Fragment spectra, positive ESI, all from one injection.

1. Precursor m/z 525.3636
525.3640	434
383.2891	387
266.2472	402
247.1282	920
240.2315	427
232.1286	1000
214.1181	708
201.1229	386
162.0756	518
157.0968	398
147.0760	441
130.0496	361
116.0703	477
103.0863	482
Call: Ion formula probably C27H49N4O6+. Eluted at 346 s.
Peaks: 103.0863: C4H11N2O+; 116.0703: C5H10NO2+; 130.0496: C5H8NO3+; 147.0760: C5H11N2O3+; 157.0968: C7H13N2O2+; 162.0756: C6H12NO4+; 201.1229: C9H17N2O3+; 214.1181: C9H16N3O3+; 232.1286: C9H18N3O4+; 240.2315: C15H30NO+; 247.1282: C10H19N2O5+; 266.2472: C17H32NO+; 383.2891: C21H39N2O4+ (C6H10N2O2 lost); 525.3640: C27H49N4O6+ precursor

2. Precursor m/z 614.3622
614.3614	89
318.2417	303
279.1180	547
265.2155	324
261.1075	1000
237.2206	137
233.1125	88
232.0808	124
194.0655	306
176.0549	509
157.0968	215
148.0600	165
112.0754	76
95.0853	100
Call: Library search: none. No formula scored well. Low-mass fragments fit 157.0968 C7H13N2O2+, 112.0754 C6H10NO+, 95.0853 C7H11+. Eluted at 346 s.

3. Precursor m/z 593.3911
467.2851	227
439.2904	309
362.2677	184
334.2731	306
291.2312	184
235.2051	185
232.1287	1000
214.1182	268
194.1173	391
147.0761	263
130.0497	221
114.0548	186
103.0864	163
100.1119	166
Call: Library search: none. Candidate ion formulas, none certain: C31H53N4O7+ 0.29. Low-mass fragments fit 147.0761 C5H11N2O3+, 130.0497 C5H8NO3+, 114.0548 C5H8NO2+, 103.0864 C4H11N2O+, 100.1119 C6H14N+. Eluted at 348 s.

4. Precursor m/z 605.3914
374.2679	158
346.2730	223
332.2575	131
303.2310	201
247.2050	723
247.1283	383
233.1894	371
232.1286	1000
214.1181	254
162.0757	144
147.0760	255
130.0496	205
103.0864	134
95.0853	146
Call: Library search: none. Candidate ion formulas, none certain: C32H53N4O7+ 0.20. Low-mass fragments fit 147.0760 C5H11N2O3+, 130.0496 C5H8NO3+, 103.0864 C4H11N2O+, 95.0853 C7H11+. Eluted at 351 s.

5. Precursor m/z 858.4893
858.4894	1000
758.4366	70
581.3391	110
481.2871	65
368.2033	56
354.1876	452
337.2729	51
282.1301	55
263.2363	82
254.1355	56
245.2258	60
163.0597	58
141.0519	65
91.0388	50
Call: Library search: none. No formula scored well. Low-mass fragments fit 91.0388 C3H7O3+. Eluted at 355 s.

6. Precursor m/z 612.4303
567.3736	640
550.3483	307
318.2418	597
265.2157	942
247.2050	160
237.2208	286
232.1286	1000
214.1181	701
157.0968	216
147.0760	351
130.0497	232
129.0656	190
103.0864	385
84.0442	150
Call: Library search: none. No formula scored well. Losses from the precursor: C2H7N to 567.3736. Low-mass fragments fit 157.0968 C7H13N2O2+, 147.0760 C5H11N2O3+, 130.0497 C5H8NO3+, 129.0656 C5H9N2O2+, 103.0864 C4H11N2O+, 84.0442 C4H6NO+. Possible markers: 84.0442 (glutamate or glutamine fragment). Eluted at 357 s.

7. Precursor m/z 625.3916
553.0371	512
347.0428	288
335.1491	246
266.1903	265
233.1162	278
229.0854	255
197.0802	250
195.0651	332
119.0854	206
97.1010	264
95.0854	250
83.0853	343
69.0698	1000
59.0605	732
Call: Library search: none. No formula scored well. Low-mass fragments fit 119.0854 C9H11+, 97.1010 C7H13+, 95.0854 C7H11+, 83.0853 C6H11+, 69.0698 C5H9+, 59.0605 C2H7N2+. Eluted at 357 s.

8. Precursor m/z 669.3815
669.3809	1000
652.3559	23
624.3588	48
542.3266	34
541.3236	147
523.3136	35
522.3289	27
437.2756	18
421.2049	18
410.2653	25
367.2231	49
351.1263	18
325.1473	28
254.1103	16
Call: Ion formula probably C34H54N4NaO8+. Another ion of the same compound would help confirm this. Eluted at 358 s.
Peaks: 254.1103: C9H17N3NaO4+; 325.1473: C12H22N4NaO5+; 351.1263: C13H20N4NaO6+; 421.2049: C18H30N4NaO6+; 522.3289: C29H45N3NaO4+ (C5H9NO4 lost); 624.3588: C33H51N3NaO7+ (CH3NO lost); 652.3559: C34H51N3NaO8+ (NH3 lost); 669.3809: C34H54N4NaO8+ precursor

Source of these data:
Source: Alternaria
Instrument: Q Exactive
Study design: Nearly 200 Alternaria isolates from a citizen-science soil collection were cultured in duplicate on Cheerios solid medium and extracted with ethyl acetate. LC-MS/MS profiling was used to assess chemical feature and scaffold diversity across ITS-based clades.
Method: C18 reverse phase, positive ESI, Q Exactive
Time: 3 weeks
Material: fungal culture extract
Extract: ethyl acetate
Title: Chemical and Genetic Fungal Diversity
Tags: LCMS, ALTERNARIA
